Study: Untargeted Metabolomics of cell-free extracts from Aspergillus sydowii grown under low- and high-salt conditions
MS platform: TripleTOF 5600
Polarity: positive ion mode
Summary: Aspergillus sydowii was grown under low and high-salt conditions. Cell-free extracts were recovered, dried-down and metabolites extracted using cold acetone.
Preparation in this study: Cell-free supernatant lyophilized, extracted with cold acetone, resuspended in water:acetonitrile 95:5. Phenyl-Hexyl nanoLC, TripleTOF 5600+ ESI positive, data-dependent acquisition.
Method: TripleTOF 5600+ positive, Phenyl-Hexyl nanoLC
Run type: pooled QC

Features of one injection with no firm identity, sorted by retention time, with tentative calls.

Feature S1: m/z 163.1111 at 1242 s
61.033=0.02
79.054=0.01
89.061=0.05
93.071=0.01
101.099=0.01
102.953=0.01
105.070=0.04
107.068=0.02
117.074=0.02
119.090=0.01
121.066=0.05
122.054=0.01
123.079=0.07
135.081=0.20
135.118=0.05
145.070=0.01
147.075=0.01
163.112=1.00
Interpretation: Neutral losses: C2H4 to 135.081, C3H6 to 121.066. Formula candidates: C11H15O+, score 0.74. If C11H15O+: peaks explained: 135.081 C9H11O+, 123.079 C8H11O+, 121.066 C8H9O+, 105.070 C8H9+, 79.054 C6H7+. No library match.

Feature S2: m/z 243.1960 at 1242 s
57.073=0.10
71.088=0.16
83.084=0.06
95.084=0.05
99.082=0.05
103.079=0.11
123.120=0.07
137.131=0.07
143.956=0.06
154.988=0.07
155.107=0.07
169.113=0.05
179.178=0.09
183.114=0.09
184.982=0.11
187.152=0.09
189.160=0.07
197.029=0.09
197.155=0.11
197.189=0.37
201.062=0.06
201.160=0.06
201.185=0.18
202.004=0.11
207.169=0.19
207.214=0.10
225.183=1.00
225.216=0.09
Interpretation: Ion C14H27O3+, likely [M+H]+ of C14H26O3; structure open. Estimated probability 0.79.
Peak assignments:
m/z 83.084 C6H11+
m/z 95.084 C7H11+
m/z 99.082 C6H11O+
m/z 137.131 C10H17+
m/z 155.107 C9H15O2+
m/z 197.155 C12H21O2+
m/z 197.189 C13H25O+
m/z 201.185 C12H25O2+
m/z 225.183 C14H25O2+
Chance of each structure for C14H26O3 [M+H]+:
14% 6-Ketomyristic acid, CCCCCCCCC(=O)CCCCC(=O)O
12% 4-keto myristic acid, CCCCCCCCCCC(=O)CCC(=O)O
10% 3-oxotetradecanoic acid, CCCCCCCCCCCC(=O)CC(=O)O
4% 5-oxotetradecanoic acid, CCCCCCCCCC(=O)CCCC(=O)O
3% 7-Oxotetradecanoic acid, CCCCCCCC(=O)CCCCCC(=O)O
57% other

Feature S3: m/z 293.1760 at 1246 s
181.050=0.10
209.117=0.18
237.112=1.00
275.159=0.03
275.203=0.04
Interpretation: Ion formula probably C17H25O4+. Estimated probability 0.77.
Peak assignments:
m/z 181.050 C9H9O4+
m/z 209.117 C12H17O3+
m/z 237.112 C13H17O4+

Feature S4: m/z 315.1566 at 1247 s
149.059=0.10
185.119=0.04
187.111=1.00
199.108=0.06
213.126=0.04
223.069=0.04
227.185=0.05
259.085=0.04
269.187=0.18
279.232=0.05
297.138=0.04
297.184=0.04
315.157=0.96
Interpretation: Ion C17H24NaO4+, likely [M+Na]+ of C17H24O4; structure open. Another ion of the same compound would help confirm this. Estimated probability 0.72.
Peak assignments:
m/z 149.059 C9H9O2+
m/z 199.108 C12H16NaO+
m/z 315.157 C17H24NaO4+ (precursor)

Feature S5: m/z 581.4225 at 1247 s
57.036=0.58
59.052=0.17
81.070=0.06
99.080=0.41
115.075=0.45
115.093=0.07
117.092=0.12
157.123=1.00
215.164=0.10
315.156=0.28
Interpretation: Ion C30H61O10+, likely [M+H]+ of C30H60O10; structure open. Estimated probability 0.86.
Peak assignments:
m/z 81.070 C6H9+
m/z 99.080 C6H11O+
m/z 115.075 C6H11O2+
m/z 117.092 C6H13O2+
m/z 157.123 C9H17O2+
m/z 215.164 C12H23O3+
Chance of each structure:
5% C=CCOCC(C)OCC(C)OCC(C)OCC(C)OCC(C)OCC(C)OCC(C)OCC(C)OCC(C)O as [M+H]+ (in silico)
5% C=CCOCC(C)OCC(C)OCC(C)OCC(C)O as [2M+H]+
4% C=CCOC(C)COC(C)COC(C)COC(C)COC(C)COC(C)COC(C)COC(C)COC(C)CO as [M+H]+ (in silico)
86% other

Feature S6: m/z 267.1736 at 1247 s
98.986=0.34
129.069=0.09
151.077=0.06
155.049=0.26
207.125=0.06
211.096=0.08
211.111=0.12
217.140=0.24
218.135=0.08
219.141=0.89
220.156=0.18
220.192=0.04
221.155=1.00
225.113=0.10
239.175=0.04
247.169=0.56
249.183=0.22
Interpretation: Composition C12H28O4P+; not identified further. Much of the strong signal is not assigned to this ion.

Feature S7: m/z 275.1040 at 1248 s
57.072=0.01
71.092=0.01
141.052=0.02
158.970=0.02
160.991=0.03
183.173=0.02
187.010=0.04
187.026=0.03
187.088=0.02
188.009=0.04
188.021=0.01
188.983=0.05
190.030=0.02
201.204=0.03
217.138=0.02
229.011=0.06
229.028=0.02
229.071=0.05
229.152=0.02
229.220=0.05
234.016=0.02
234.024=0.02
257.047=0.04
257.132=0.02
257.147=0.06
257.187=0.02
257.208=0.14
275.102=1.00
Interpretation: Composition C17H16NaO2+; not identified further. Another ion of the same compound would help confirm this.

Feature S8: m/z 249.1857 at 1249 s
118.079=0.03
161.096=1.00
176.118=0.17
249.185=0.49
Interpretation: Ion C16H25O2+, likely [M+H]+ of C16H24O2; structure open. Estimated probability 0.76.
Peak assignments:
m/z 161.096 C11H13O+
m/z 249.185 C16H25O2+ (precursor)

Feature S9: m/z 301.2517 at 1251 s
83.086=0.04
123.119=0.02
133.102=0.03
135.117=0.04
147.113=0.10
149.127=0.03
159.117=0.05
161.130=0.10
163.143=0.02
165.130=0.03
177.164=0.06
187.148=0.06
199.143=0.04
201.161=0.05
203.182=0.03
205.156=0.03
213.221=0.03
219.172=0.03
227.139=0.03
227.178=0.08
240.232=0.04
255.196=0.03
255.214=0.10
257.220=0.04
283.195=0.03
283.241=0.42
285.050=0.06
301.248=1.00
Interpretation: Neutral losses: H2O to 283.241. Formula candidates: C21H33O+, score 0.89. If C21H33O+: peaks explained: 283.241 C21H31+, 227.178 C17H23+, 213.221 C14H29O+, 187.148 C14H19+, 177.164 C13H21+, 159.117 C12H15+, 135.117 C10H15+, 133.102 C10H13+, 83.086 C6H11+. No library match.

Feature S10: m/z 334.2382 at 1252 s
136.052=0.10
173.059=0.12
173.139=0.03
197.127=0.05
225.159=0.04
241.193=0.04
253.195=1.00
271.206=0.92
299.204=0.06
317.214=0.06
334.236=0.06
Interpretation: Ion C20H32NO3+, likely [M+NH4]+ of C20H28O3; structure open. Estimated probability 0.84.
Peak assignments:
m/z 173.059 C11H9O2+
m/z 253.195 C19H25+
m/z 271.206 C19H27O+
m/z 317.214 C20H29O3+
m/z 334.236 C20H32NO3+ (precursor)

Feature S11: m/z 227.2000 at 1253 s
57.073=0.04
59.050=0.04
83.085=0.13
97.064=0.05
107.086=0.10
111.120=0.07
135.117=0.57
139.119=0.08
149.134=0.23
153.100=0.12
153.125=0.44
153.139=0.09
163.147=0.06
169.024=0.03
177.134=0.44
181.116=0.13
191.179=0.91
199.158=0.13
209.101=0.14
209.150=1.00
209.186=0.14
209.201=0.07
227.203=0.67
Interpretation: Composition C14H27O2+; not identified further. A better scan would help confirm this.

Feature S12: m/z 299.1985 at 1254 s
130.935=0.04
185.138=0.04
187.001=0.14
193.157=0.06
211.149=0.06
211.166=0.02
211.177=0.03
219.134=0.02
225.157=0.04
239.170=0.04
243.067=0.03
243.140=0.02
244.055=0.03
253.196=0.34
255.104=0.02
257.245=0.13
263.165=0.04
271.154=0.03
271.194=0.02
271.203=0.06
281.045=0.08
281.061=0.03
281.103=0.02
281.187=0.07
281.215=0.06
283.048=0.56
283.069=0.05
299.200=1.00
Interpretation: Ion formula probably C20H27O2+. Another ion of the same compound would help confirm this.

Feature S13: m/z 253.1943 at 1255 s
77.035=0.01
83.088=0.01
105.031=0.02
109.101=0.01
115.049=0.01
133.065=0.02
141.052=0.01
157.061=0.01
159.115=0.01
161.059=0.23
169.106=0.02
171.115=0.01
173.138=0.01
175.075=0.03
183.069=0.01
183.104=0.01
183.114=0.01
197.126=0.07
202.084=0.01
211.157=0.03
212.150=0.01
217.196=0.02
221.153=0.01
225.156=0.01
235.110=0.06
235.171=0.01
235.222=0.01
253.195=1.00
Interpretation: Ion formula probably C19H25+. Possibly formed in the source.

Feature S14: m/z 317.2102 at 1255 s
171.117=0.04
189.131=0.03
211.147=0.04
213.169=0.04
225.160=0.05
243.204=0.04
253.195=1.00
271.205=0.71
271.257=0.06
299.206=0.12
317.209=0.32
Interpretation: Ion C20H29O3+, likely [M+H]+ of C20H28O3; structure open. Estimated probability 0.78.
Peak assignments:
m/z 253.195 C19H25+
m/z 271.205 C19H27O+
m/z 317.209 C20H29O3+ (precursor)

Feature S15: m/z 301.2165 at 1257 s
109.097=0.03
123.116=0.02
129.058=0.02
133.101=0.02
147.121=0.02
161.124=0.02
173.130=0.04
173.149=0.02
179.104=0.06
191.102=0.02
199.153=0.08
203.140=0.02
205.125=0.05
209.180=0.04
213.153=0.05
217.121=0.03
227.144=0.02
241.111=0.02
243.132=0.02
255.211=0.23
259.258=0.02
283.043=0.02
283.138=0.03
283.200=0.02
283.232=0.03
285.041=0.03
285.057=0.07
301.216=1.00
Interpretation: Ion formula probably C20H29O2+.

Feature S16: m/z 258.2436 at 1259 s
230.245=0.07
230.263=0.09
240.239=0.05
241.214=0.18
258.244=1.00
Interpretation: Ion formula probably C15H32NO2+.

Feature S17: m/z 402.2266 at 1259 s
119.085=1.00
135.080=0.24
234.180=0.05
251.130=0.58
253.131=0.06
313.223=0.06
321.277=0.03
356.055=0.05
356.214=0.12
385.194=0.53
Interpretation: Ion C23H32NO5+, likely [M+NH4]+ of C23H28O5; structure open. Estimated probability 0.86.
Peak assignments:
m/z 119.085 C9H11+
m/z 135.080 C9H11O+
m/z 251.130 C14H19O4+

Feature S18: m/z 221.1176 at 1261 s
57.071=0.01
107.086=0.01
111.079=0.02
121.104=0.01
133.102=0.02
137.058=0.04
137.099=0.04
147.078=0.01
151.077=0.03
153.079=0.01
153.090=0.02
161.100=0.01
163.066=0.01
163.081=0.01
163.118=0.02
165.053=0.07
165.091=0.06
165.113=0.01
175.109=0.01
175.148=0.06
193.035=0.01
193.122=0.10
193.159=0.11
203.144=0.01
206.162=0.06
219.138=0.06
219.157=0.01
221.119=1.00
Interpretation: Composition C13H17O3+; not identified further. A better scan would help confirm this.

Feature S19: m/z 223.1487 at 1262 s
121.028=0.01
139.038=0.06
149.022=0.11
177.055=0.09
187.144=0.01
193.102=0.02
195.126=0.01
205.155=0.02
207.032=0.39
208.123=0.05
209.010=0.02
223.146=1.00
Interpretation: Likely siloxane background ion. Estimated probability 0.95.
